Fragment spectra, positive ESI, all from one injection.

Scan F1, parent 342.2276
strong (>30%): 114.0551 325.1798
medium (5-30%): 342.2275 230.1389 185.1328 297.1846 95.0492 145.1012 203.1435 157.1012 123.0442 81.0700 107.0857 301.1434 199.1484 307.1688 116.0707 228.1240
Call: Composition C18H32NO5+; not identified further. This scan alone may not settle the call. Confidence 0.96. Elutes at 215 s.
Peak assignments: m/z 81.0700 C6H9+ | m/z 95.0492 C6H7O+ | m/z 107.0857 C8H11+ | m/z 123.0442 C7H7O2+ | m/z 145.1012 C11H13+ | m/z 157.1012 C12H13+ | m/z 185.1328 C14H17+ | m/z 199.1484 C15H19+ | m/z 228.1240 C11H18NO4+ | m/z 230.1389 C11H20NO4+ | m/z 342.2275 C18H32NO5+ precursor

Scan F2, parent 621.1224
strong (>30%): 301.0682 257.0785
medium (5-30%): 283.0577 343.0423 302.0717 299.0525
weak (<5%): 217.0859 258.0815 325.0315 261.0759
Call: Tentative composition C29H26NaO14+. This ion alone may not settle the call. Confidence 0.77. Elutes at 211 s.
Peak assignments: m/z 257.0785 C13H14NaO4+ | m/z 283.0577 C14H12NaO5+ | m/z 299.0525 C14H12NaO6+ | m/z 301.0682 C14H14NaO6+ | m/z 343.0423 C15H12NaO8+

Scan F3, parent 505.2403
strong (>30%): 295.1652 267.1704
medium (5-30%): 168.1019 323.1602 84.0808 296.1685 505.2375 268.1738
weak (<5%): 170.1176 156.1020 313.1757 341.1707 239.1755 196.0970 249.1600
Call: By mass alone: 84.0808 C5H10N+. Tentative formulas, best first: C23H41N2O6S2+, score 0.46. Elutes at 219 s.

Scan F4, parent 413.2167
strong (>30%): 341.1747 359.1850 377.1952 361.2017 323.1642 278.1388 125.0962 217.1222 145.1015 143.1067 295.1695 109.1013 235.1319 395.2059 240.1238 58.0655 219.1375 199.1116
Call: Ion C21H33O8+, likely [M+H]+ of C21H32O8; structure open. Confidence 0.87. Elutes at 210 s.
Peak assignments: m/z 109.1013 C8H13+ | m/z 125.0962 C8H13O+ | m/z 143.1067 C8H15O2+ | m/z 145.1015 C11H13+ | m/z 199.1116 C14H15O+ | m/z 217.1222 C14H17O2+ | m/z 219.1375 C14H19O2+ | m/z 295.1695 C20H23O2+ | m/z 323.1642 C21H23O3+ | m/z 341.1747 C21H25O4+ | m/z 359.1850 C21H27O5+ | m/z 377.1952 C21H29O6+ | m/z 395.2059 C21H31O7+

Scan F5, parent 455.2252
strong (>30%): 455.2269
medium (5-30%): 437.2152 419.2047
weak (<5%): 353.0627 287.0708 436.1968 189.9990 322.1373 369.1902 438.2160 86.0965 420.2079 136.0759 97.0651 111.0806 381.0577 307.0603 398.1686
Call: Losses from the precursor: H2O to 437.2152, 2 H2O to 419.2047. By mass alone: 136.0759 C8H10NO+, 111.0806 C7H11O+, 97.0651 C6H9O+, 86.0965 C5H12N+. Elutes at 215 s.

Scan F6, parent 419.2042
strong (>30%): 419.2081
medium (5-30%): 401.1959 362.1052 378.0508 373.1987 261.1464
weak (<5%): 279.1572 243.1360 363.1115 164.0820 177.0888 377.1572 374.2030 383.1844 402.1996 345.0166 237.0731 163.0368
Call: Losses from the precursor: C3H6 to 377.1572, CH2O2 to 373.1987. Elutes at 216 s.

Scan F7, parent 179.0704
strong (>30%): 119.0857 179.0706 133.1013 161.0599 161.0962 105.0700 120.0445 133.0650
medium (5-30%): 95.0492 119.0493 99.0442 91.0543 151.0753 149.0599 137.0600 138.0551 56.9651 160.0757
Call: Ion C10H11O3+, likely [M+H]+ of C10H10O3; structure open. Confidence 0.77. Elutes at 218 s.
Peak assignments: m/z 91.0543 C7H7+ | m/z 95.0492 C6H7O+ | m/z 99.0442 C5H7O2+ | m/z 105.0700 C8H9+ | m/z 119.0493 C8H7O+ | m/z 133.0650 C9H9O+ | m/z 137.0600 C8H9O2+ | m/z 149.0599 C9H9O2+ | m/z 151.0753 C9H11O2+ | m/z 161.0599 C10H9O2+ | m/z 179.0706 C10H11O3+ precursor

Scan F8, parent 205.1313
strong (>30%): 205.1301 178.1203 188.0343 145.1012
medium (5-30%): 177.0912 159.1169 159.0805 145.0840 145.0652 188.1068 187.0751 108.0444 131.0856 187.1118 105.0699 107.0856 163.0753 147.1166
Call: Tentative composition C10H18N2NaO+. This scan alone may not settle the call. Elutes at 213 s.

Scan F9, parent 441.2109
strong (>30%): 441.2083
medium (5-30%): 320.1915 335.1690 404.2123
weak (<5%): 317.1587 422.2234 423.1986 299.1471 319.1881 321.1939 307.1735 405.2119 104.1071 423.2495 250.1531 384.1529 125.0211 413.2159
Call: Losses from the precursor: CO to 413.2159. By mass alone: 104.1071 C5H14NO+. Elutes at 221 s.

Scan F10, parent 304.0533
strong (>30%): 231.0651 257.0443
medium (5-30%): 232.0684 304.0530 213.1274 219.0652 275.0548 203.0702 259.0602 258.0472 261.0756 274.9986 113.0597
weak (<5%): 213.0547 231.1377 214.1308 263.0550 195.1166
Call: Composition C15H11O7+; not identified further. The selected precursor is its M+1 isotope peak. Confidence 0.97. Elutes at 211 s.

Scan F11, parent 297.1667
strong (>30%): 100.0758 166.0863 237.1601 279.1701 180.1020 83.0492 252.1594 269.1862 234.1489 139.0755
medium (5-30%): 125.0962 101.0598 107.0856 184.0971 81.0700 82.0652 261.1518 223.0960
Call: By mass alone: 125.0962 C8H13O+, 107.0856 C8H11+, 101.0598 C5H9O2+, 100.0758 C5H10NO+, 83.0492 C5H7O+, 82.0652 C5H8N+, 81.0700 C6H9+. Elutes at 218 s.

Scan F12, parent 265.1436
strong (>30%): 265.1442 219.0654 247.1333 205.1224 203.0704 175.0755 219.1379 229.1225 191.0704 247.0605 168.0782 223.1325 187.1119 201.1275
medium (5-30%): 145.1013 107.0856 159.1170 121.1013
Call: Ion C15H21O4+, likely [M+H]+ of C15H20O4; structure open. Confidence 0.84. Elutes at 222 s.
Peak assignments: m/z 107.0856 C8H11+ | m/z 121.1013 C9H13+ | m/z 145.1013 C11H13+ | m/z 159.1170 C12H15+ | m/z 168.0782 C9H12O3+• | m/z 175.0755 C11H11O2+ | m/z 187.1119 C13H15O+ | m/z 191.0704 C11H11O3+ | m/z 201.1275 C14H17O+ | m/z 203.0704 C12H11O3+ | m/z 205.1224 C13H17O2+ | m/z 219.1379 C14H19O2+ | m/z 223.1325 C13H19O3+ | m/z 229.1225 C15H17O2+ | m/z 247.1333 C15H19O3+ | m/z 265.1442 C15H21O4+ precursor

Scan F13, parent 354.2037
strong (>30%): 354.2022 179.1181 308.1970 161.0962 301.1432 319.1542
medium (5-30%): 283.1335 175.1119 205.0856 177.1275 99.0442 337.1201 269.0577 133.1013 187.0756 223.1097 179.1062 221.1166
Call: By mass alone: 133.1013 C10H13+, 99.0442 C5H7O2+. Tentative formulas, best first: C17H28N3O5+, score 0.08. Elutes at 217 s.

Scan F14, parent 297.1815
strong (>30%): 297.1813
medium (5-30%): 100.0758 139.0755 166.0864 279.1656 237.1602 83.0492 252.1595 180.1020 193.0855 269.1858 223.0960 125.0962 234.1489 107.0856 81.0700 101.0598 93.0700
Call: Tentative composition C15H25N2O4+. This spectrum alone may not be enough to confirm it. Confidence 0.55. Elutes at 219 s.
Peak assignments: m/z 81.0700 C6H9+ | m/z 83.0492 C5H7O+ | m/z 93.0700 C7H9+ | m/z 100.0758 C5H10NO+ | m/z 101.0598 C5H9O2+ | m/z 107.0856 C8H11+ | m/z 125.0962 C8H13O+ | m/z 139.0755 C8H11O2+ | m/z 166.0864 C9H12NO2+ | m/z 180.1020 C10H14NO2+ | m/z 193.0855 C11H13O3+ | m/z 223.0960 C12H15O4+ | m/z 234.1489 C14H20NO2+ | m/z 237.1602 C13H21N2O2+ | m/z 252.1595 C14H22NO3+ | m/z 269.1858 C14H25N2O3+ | m/z 297.1813 C15H25N2O4+ precursor

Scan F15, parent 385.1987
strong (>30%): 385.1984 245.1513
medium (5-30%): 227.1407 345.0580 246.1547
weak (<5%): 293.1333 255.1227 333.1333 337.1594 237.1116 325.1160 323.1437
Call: Ion C21H30NaO5+, likely [M+Na]+ of C21H30O5; structure open. Confidence 0.81. Elutes at 211 s.
Peak assignments: m/z 227.1407 C14H20NaO+ | m/z 245.1513 C14H22NaO2+ | m/z 385.1984 C21H30NaO5+ precursor

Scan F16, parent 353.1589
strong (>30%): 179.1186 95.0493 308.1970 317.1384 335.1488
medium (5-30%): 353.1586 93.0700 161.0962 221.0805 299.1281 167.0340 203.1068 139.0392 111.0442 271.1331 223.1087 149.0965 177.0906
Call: Ion C18H25O7+, likely [M+H]+ of C18H24O7; structure open. Confidence 0.84. Elutes at 215 s.
Peak assignments: m/z 93.0700 C7H9+ | m/z 95.0493 C6H7O+ | m/z 111.0442 C6H7O2+ | m/z 139.0392 C7H7O3+ | m/z 149.0965 C10H13O+ | m/z 161.0962 C11H13O+ | m/z 167.0340 C8H7O4+ | m/z 177.0906 C11H13O2+ | m/z 203.1068 C13H15O2+ | m/z 221.0805 C12H13O4+ | m/z 271.1331 C17H19O3+ | m/z 299.1281 C18H19O4+ | m/z 317.1384 C18H21O5+ | m/z 335.1488 C18H23O6+ | m/z 353.1586 C18H25O7+ precursor

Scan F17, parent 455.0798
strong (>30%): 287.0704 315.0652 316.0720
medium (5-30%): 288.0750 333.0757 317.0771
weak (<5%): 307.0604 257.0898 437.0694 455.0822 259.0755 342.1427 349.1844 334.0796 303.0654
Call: No confident match or formula. Elutes at 220 s.

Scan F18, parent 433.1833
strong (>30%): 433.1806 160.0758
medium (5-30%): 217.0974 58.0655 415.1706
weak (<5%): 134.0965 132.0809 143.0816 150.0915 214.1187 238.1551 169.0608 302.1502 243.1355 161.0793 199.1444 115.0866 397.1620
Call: Tentative formulas, best first: C19H25N6O6+, score 0.84. If right, neutral C19H24N6O6, [M+H]+. If C19H25N6O6+: main product ions: 397.1620 C19H21N6O4+, 302.1502 C16H20N3O3+, 243.1355 C12H15N6+, 238.1551 C12H20N3O2+, 217.0974 C12H13N2O2+, 214.1187 C9H16N3O3+, 199.1444 C10H19N2O2+, 169.0608 C7H9N2O3+, 160.0758 C10H10NO+, 150.0915 C9H12NO+, 143.0816 C6H11N2O2+, 134.0965 C9H12N+, 132.0809 C9H10N+, 115.0866 C5H11N2O+, 58.0655 C3H8N+. Elutes at 221 s.

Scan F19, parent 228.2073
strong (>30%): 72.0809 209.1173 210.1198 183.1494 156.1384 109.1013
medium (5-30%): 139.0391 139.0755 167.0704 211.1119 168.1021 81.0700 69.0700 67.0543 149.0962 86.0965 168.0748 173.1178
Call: Composition C12H26N3O+; not identified further. This scan alone may not settle the call. Elutes at 212 s.

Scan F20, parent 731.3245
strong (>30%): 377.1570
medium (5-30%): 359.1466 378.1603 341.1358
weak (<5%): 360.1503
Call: Tentative composition C36H52NaO14+. Confidence 0.67. Elutes at 220 s.
Peak assignments: m/z 341.1358 C18H22NaO5+ | m/z 359.1466 C18H24NaO6+ | m/z 377.1570 C18H26NaO7+

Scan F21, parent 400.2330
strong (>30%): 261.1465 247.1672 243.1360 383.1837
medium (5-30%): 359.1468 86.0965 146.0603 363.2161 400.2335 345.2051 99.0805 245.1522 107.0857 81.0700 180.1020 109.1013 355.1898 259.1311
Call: Composition C20H34NO7+; not identified further. This scan alone may not settle the call. Some main peaks are unassigned, so the spectrum may be mixed. Elutes at 219 s.

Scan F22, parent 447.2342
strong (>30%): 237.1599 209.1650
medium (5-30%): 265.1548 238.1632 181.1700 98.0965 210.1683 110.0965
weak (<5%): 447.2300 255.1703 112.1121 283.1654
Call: Tentative formulas, best first: C20H35N2O9+, score 0.59. If C20H35N2O9+: main product ions: 265.1548 C14H21N2O3+, 237.1599 C13H21N2O2+, 209.1650 C12H21N2O+, 181.1700 C11H21N2+, 110.0965 C7H12N+, 98.0965 C6H12N+. Elutes at 213 s.

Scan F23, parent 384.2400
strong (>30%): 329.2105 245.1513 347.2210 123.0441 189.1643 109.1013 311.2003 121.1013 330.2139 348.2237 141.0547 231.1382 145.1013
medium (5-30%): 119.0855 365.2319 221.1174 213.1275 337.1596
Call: By mass alone: 145.1013 C11H13+, 141.0547 C7H9O3+, 123.0441 C7H7O2+, 121.1013 C9H13+, 119.0855 C9H11+, 109.1013 C8H13+. Elutes at 213 s.

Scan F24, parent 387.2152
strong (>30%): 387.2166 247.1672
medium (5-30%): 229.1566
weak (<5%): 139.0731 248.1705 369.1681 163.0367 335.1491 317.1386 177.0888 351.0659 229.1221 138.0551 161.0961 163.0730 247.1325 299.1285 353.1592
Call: Ion C21H32NaO5+, likely [M+Na]+ of C21H32O5; structure open. Confidence 0.81. Elutes at 218 s.
Peak assignments: m/z 139.0731 C6H12NaO2+ | m/z 163.0367 C7H8NaO3+ | m/z 177.0888 C9H14NaO2+ | m/z 229.1221 C15H17O2+ | m/z 229.1566 C14H22NaO+ | m/z 247.1672 C14H24NaO2+ | m/z 387.2166 C21H32NaO5+ precursor

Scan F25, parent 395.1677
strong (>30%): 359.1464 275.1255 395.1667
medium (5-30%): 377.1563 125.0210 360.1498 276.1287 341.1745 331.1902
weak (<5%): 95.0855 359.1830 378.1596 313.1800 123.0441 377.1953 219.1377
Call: Ion C18H28NaO8+, likely [M+Na]+ of C18H28O8; structure open. Confidence 0.82. Elutes at 214 s.
Peak assignments: m/z 95.0855 C7H11+ | m/z 125.0210 C4H6NaO3+ | m/z 275.1255 C14H20NaO4+ | m/z 377.1563 C18H26NaO7+ | m/z 395.1667 C18H28NaO8+ precursor

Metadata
Species: Alternaria
Instrument: Q Exactive
Method: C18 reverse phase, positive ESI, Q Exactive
Material: fungal culture extract
Extract: ethyl acetate
Time: 3 weeks
Project: Chemical and Genetic Fungal Diversity
Repository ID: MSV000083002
